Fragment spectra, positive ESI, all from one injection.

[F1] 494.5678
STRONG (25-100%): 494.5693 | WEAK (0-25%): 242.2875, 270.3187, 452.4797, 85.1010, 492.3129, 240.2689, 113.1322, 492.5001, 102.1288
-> Tentative composition C34H72N+. A better scan would help confirm this. It comes off at 12.5 min.

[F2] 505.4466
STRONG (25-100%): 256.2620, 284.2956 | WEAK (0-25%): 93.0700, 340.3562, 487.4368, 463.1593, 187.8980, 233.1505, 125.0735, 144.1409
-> Precursor loses H2O to 487.4368. Tentative formulas, best first: C30H57N4O2+ (score 0.53, explains 52%). If right, neutral C30H56N4O2, [M+H]+. Assuming C30H57N4O2+: assigned ions: 487.4368 C30H55N4O+, 340.3562 C22H46NO+, 284.2956 C18H38NO+, 256.2620 C16H34NO+, 93.0700 C7H9+. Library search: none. It comes off at 12.3 min.

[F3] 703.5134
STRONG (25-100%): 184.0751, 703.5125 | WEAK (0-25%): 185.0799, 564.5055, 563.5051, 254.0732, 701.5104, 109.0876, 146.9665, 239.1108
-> No formula scored well. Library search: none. It comes off at 11.5 min.

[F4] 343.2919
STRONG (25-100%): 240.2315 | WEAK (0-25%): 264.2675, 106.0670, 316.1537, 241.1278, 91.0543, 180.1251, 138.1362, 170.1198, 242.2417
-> Low-mass fragments fit 91.0543 C7H7+. No formula scored well. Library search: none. It comes off at 13.3 min.

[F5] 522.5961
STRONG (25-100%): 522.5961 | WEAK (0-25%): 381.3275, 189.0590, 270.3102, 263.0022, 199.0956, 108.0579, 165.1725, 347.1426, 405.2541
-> Tentative composition C36H76N+. It comes off at 10.6 min.

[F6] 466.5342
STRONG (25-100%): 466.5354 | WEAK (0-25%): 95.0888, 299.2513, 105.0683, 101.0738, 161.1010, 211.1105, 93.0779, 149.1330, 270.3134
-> Tentative composition C32H68N+. Some main peaks are unassigned, so the spectrum may be mixed. It comes off at 10.6 min.

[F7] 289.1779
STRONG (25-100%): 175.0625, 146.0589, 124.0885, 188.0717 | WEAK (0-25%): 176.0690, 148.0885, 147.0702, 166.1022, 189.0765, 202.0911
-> No formula scored well. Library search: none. It comes off at 11.3 min.

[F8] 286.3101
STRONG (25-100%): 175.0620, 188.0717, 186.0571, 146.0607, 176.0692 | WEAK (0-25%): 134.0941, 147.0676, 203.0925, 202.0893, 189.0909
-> No formula scored well. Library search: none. It comes off at 11.6 min.

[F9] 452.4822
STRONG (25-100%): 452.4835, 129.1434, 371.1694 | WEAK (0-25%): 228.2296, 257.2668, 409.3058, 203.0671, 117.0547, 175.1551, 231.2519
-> Tentative composition C30H62NO+. A better scan would help confirm this. Some main peaks are unassigned, so the spectrum may be mixed. It comes off at 12.3 min.

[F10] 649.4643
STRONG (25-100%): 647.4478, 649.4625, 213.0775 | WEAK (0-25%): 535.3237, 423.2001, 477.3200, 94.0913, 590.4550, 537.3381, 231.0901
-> No formula scored well. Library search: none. It comes off at 11.8 min.

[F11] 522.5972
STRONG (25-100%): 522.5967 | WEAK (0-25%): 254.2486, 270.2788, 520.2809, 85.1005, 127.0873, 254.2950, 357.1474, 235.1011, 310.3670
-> Tentative composition C36H76N+. It comes off at 12.7 min.

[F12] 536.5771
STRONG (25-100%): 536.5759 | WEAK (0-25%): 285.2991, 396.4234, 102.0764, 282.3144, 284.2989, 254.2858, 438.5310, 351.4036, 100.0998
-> Tentative composition C36H74NO+. It comes off at 11.9 min.

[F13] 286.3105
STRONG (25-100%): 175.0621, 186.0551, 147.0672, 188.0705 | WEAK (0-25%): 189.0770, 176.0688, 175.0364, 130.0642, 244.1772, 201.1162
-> No formula scored well. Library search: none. It comes off at 13.0 min.

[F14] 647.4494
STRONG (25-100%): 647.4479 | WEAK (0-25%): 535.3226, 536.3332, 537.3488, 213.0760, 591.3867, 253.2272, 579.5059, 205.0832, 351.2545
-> Precursor loses C4H8 to 591.3867. No formula scored well. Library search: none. It comes off at 11.7 min.

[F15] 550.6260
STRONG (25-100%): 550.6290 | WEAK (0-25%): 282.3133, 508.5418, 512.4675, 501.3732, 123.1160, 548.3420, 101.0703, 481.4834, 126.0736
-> Tentative composition C38H80N+. A better scan would help confirm this. Some main peaks are unassigned, so the spectrum may be mixed. It comes off at 11.7 min.

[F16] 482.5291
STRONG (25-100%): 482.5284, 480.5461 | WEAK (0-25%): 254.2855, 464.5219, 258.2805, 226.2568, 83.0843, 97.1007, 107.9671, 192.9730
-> Low-mass fragments fit 97.1007 C7H13+, 83.0843 C6H11+. No formula scored well. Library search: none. It comes off at 10.8 min.

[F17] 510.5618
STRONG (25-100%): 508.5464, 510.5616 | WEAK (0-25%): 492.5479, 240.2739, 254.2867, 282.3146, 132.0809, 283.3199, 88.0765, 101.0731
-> Tentative composition C34H72NO+. It comes off at 12.9 min.

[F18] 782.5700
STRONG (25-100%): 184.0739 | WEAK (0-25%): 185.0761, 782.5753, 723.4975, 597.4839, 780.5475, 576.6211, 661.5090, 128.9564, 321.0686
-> Likely the lipid PC 36:4 (C44H80NO8P, [M+H]+). (p = 0.74). It comes off at 13.1 min.
Peak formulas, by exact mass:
  661.5090 C43H67NO4+•
  723.4975 C41H72O8P+
  782.5753 precursor

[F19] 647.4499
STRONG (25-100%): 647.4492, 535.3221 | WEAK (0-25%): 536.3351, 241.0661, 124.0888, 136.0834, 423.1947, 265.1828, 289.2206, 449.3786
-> No formula scored well. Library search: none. It comes off at 10.9 min.

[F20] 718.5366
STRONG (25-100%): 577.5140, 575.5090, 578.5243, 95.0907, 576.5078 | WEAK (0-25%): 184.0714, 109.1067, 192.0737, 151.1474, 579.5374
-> Composition C39H77NO8P+; not identified further. It comes off at 11.3 min.

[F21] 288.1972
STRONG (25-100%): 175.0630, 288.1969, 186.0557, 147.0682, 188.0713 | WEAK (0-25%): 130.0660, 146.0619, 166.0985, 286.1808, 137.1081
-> Tentative composition C18H26NO2+. (p = 0.81). It comes off at 11.5 min.
Peak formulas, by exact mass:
  130.0660 C9H8N+
  147.0682 C9H9NO+•
  166.0985 C10H14O2+•
  175.0630 C10H9NO2+•
  188.0713 C11H10NO2+
  288.1969 precursor

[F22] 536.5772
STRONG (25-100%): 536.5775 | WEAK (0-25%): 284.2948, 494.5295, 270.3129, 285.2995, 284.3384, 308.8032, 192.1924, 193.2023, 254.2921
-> Tentative composition C36H74NO+. It comes off at 10.9 min.

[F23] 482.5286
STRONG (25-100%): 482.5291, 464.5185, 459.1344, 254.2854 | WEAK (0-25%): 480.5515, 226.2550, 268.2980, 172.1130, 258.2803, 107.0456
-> Precursor loses H2O to 464.5185. Low-mass fragments fit 172.1130 C12H14N+. No formula scored well. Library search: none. It comes off at 11.8 min.

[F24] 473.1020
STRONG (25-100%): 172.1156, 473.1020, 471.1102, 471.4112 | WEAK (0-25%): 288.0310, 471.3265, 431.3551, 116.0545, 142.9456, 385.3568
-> No formula scored well. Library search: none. It comes off at 11.5 min.

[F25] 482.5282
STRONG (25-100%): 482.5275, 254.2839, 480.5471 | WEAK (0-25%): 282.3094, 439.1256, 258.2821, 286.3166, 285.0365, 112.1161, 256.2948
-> No formula scored well. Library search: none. It comes off at 12.3 min.

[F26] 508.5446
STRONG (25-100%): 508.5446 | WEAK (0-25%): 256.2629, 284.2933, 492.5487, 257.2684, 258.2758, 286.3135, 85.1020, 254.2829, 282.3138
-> Tentative composition C34H70NO+. It comes off at 11.9 min.

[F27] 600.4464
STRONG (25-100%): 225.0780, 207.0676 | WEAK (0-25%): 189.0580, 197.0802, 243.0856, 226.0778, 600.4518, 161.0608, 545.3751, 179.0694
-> No formula scored well. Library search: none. It comes off at 10.6 min.

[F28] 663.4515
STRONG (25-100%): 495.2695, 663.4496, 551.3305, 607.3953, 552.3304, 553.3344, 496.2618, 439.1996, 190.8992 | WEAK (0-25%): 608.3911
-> Composition C42H64O4P+; not identified further. A better scan would help confirm this. Some main peaks are unassigned, so the spectrum may be mixed. It comes off at 11.7 min.

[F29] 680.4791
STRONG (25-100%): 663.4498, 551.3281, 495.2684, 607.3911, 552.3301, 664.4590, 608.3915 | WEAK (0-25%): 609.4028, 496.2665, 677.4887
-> [M+NH4]+ of C42H63O4P; best candidate, uncertain: Tris(2,4-di-tert-butylphenyl)phosphate, CC(C)(C)c1ccc(OP(=O)(Oc2ccc(C(C)(C)C)cc2C(C)(C)C)Oc2ccc(C(C)(C)C)cc2C(C)(C)C)c(C(C)(C)C)c1. Class: Organic phosphoric acids and derivatives. (p = 0.63). It comes off at 11.8 min.
Peak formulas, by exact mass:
  495.2684 C30H40O4P+
  551.3281 C34H48O4P+
  607.3911 C38H56O4P+
  609.4028 C38H58O4P+
  663.4498 C42H64O4P+
  664.4590 C42H65O4P+•
Possible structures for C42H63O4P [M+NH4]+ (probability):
  Tris(2,4-di-tert-butylphenyl)phosphate, CC(C)(C)c1ccc(OP(=O)(Oc2ccc(C(C)(C)C)cc2C(C)(C)C)Oc2ccc(C(C)(C)C)cc2C(C)(C)C)c(C(C)(C)C)c1 0.63
  other 0.37

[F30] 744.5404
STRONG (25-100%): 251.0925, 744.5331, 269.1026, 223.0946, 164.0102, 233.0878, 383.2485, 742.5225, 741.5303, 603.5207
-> Precursor loses C2H8NO4P to 603.5207. Tentative formulas, best first: C44H74NO8+ (score 0.29, explains 79%). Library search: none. It comes off at 11.9 min.

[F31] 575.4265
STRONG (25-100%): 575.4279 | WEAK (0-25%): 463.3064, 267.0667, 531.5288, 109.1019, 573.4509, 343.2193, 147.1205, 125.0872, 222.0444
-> Tentative composition C33H60NaO6+. This ion alone may not settle the call. It comes off at 12.5 min.

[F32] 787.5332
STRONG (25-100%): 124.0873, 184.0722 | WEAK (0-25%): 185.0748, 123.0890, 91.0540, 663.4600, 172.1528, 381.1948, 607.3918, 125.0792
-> Low-mass fragments fit 91.0540 C7H7+. No formula scored well. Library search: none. It comes off at 11.9 min.

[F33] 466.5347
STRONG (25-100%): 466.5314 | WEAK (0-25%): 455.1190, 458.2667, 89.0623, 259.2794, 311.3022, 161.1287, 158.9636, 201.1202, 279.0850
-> Tentative composition C32H68N+. Some main peaks are unassigned, so the spectrum may be mixed. It comes off at 12.7 min.

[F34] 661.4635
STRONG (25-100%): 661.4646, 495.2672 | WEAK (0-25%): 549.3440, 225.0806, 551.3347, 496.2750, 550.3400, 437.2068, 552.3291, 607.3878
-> Tentative composition C37H66NaO8+. This spectrum alone may not be enough to confirm it. It comes off at 12.0 min.

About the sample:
Organism: Pseudomonas aeruginosa
Instrument: maXis
Sample: strain: PACF08; treatment: bicarbonate
Dataset: Bicarbonate and Pseudomonas 3D
